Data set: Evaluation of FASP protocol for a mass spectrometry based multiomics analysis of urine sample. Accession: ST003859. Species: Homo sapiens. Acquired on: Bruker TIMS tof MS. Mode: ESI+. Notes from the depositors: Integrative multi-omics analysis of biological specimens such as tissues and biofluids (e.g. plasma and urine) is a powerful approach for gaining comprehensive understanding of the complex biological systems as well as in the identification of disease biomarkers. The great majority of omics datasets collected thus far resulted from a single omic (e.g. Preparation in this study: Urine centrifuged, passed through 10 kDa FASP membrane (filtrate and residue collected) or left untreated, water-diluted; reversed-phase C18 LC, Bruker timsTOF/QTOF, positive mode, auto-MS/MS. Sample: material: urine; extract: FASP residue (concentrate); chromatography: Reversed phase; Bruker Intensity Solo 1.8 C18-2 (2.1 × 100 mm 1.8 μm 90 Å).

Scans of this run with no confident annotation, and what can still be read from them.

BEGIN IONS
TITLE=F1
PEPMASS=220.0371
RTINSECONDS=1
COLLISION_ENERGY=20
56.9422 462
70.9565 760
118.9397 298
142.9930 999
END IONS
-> Reads as inorganic or metal-containing ion.

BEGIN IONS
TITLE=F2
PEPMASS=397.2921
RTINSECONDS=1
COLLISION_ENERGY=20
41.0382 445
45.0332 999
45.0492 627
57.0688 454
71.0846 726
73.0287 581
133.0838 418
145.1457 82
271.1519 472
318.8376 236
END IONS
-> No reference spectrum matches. No formula scored well. Low-mass fragments fit 71.0846 C5H11+, 45.0332 C2H5O+, 41.0382 C3H5+.

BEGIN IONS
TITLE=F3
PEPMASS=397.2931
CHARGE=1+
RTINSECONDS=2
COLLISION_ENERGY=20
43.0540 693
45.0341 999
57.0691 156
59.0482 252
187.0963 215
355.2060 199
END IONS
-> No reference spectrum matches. No formula scored well. Low-mass fragments fit 59.0482 C3H7O+, 57.0691 C4H9+, 43.0540 C3H7+.

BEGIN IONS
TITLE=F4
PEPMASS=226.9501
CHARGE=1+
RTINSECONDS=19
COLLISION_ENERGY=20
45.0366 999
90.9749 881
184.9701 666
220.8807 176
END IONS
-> Reads as inorganic or metal-containing ion.

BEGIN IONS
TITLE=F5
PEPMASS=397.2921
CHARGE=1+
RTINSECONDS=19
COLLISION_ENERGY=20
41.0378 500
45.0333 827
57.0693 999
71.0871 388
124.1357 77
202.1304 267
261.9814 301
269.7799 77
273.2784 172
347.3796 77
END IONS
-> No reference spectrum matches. Tentative formulas, best first: C23H41O5+ 0.31; C24H37N4O+ 0.09. Low-mass fragments fit 57.0693 C4H9+, 45.0333 C2H5O+, 41.0378 C3H5+.

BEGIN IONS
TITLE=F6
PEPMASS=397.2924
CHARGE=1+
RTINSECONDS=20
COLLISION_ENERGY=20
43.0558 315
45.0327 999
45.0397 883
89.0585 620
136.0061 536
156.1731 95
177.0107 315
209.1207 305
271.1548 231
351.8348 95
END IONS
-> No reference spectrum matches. No formula scored well. Low-mass fragments fit 156.1731 C10H22N+, 89.0585 C4H9O2+, 45.0327 C2H5O+.

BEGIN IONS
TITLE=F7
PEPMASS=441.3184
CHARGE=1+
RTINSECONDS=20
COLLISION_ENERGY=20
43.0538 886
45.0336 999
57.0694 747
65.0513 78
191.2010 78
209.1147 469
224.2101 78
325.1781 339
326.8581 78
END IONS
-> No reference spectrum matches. Tentative formulas, best first: C26H41N4O2+ 0.60; C25H45O6+ 0.12. If right, neutral C26H40N4O2, [M+H]+. Under C26H41N4O2+: assigned ions: 224.2101 C13H26N3+, 57.0694 C4H9+, 45.0336 C2H5O+, 43.0538 C3H7+.

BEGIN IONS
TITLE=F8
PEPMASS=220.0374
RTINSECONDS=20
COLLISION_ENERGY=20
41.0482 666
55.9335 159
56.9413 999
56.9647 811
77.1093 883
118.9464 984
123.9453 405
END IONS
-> Reads as inorganic or metal-containing ion.

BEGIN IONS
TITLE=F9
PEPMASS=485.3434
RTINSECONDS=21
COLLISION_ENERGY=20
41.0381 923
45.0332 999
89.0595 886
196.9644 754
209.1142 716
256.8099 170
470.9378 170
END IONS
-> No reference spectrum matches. No formula scored well. Low-mass fragments fit 89.0595 C4H9O2+, 45.0332 C2H5O+, 41.0381 C3H5+.

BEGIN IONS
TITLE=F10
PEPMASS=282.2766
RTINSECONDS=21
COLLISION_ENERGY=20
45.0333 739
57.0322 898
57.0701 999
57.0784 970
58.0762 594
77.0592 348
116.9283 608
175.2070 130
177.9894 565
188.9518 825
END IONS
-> Ion formula probably C18H36NO+. Much of the strong signal is not assigned to this ion.

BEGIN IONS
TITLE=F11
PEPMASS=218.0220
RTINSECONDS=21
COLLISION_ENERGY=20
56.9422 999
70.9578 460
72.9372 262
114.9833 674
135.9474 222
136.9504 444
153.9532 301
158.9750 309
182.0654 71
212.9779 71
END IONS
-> Reads as inorganic or metal-containing ion.

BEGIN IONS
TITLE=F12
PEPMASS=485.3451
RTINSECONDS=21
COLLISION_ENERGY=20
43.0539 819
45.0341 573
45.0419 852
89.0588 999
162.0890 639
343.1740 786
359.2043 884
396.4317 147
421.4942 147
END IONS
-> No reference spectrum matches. No formula scored well. Low-mass fragments fit 89.0588 C4H9O2+, 43.0539 C3H7+.

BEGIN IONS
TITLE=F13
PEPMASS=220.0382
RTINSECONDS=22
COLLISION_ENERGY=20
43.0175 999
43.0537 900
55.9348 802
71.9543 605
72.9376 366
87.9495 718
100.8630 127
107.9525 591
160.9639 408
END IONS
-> Reads as inorganic or metal-containing ion.

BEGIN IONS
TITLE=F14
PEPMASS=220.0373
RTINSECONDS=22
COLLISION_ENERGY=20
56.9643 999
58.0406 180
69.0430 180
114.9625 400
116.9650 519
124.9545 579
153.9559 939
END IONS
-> Reads as inorganic or metal-containing ion.

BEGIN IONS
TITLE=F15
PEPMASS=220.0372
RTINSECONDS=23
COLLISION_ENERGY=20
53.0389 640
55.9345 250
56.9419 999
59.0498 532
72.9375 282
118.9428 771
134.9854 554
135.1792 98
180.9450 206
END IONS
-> Reads as inorganic or metal-containing ion.

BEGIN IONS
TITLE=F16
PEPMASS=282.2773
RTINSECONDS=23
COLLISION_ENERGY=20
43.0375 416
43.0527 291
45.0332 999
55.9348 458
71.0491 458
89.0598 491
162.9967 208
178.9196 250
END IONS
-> Ion formula probably C18H36NO+. This scan alone may not settle the call. Much of the strong signal is not assigned to this ion.

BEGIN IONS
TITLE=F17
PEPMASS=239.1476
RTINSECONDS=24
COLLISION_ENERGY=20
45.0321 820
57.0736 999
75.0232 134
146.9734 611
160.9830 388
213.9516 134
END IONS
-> Composition C10H23O6+; not identified further. This scan alone may not settle the call. Much of the strong signal is not assigned to this ion.

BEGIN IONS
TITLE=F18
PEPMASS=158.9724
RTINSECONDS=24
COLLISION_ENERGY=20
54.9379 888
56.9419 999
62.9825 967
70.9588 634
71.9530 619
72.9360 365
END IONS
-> Reads as inorganic or metal-containing ion.

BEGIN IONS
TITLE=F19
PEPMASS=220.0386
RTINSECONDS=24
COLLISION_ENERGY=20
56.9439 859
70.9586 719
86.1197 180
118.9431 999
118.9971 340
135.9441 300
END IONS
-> Reads as inorganic or metal-containing ion.

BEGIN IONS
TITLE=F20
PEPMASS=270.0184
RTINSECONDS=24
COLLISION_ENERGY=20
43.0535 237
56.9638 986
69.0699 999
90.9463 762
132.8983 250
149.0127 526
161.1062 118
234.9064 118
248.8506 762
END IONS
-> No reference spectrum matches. No formula scored well. Low-mass fragments fit 69.0699 C5H9+, 43.0535 C3H7+.

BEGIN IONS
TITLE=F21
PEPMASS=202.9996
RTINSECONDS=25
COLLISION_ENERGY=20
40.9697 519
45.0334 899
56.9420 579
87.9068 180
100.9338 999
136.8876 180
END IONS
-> Reads as inorganic or metal-containing ion.

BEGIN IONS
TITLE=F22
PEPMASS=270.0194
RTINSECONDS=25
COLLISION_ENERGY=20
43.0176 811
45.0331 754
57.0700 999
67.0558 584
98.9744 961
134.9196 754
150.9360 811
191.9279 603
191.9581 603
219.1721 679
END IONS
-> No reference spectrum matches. No formula scored well. Low-mass fragments fit 57.0700 C4H9+, 45.0331 C2H5O+, 43.0176 C2H3O+.

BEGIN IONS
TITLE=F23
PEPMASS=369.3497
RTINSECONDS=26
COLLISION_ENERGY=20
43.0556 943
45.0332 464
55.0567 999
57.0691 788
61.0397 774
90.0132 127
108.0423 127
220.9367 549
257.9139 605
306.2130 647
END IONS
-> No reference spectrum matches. No formula scored well. Low-mass fragments fit 57.0691 C4H9+, 45.0332 C2H5O+. The spectrum may be mixed.

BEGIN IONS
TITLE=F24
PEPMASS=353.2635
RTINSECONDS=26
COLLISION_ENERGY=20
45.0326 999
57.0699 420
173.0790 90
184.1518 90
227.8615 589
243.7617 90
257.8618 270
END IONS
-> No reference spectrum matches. No formula scored well. Low-mass fragments fit 57.0699 C4H9+, 45.0326 C2H5O+.

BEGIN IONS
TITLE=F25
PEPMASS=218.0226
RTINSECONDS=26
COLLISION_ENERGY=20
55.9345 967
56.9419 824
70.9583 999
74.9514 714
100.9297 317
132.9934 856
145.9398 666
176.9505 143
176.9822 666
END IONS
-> Reads as inorganic or metal-containing ion.

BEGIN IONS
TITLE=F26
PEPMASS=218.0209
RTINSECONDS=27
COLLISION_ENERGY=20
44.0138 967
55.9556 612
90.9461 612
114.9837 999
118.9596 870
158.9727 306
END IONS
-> Reads as inorganic or metal-containing ion.

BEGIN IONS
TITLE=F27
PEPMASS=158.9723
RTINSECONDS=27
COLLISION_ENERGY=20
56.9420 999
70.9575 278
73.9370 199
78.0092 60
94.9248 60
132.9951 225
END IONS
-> Reads as inorganic or metal-containing ion.

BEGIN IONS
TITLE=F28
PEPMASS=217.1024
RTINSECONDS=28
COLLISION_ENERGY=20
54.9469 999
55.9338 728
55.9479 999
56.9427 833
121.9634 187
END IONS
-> Reads as inorganic or metal-containing ion. This scan alone may not settle the call.

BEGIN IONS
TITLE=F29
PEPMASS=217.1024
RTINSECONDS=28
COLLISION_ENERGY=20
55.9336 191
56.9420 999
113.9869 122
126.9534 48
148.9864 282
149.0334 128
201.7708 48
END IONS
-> Reads as inorganic or metal-containing ion. This scan alone may not settle the call.

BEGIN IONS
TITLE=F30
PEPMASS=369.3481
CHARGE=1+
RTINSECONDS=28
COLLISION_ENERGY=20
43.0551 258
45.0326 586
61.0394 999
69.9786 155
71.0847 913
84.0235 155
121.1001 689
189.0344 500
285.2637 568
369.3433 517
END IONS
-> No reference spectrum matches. No formula scored well. Low-mass fragments fit 121.1001 C9H13+, 71.0847 C5H11+, 45.0326 C2H5O+.

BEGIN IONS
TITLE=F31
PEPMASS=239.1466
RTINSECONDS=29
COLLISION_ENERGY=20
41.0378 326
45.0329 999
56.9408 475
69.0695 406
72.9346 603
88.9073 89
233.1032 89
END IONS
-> Likely formula C10H22O6 ([M+H]+, ion C10H23O6+). Likely class: Organooxygen compounds. This scan alone may not settle the call.
Annotated peaks: m/z 69.0695 C5H9+; m/z 45.0329 C2H5O+; m/z 41.0378 C3H5+
Chance of each structure for C10H22O6 [M+H]+: pentaethylene glycol, OCCOCCOCCOCCOCCO, p=0.26; not listed, p=0.74

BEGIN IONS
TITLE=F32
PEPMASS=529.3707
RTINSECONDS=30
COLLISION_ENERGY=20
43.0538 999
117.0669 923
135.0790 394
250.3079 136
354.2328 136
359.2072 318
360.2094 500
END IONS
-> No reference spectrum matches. No formula scored well. Low-mass fragments fit 135.0790 C9H11O+, 43.0538 C3H7+.

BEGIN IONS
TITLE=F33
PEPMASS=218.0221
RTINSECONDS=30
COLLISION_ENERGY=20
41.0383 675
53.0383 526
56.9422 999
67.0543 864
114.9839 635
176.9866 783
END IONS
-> Reads as inorganic or metal-containing ion. This scan alone may not settle the call.

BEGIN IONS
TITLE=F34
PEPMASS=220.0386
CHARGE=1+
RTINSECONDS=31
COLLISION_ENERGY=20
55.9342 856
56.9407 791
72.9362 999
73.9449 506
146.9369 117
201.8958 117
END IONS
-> Probably not a sample metabolite as such: iron adduct ion, FeC7H16O4+.
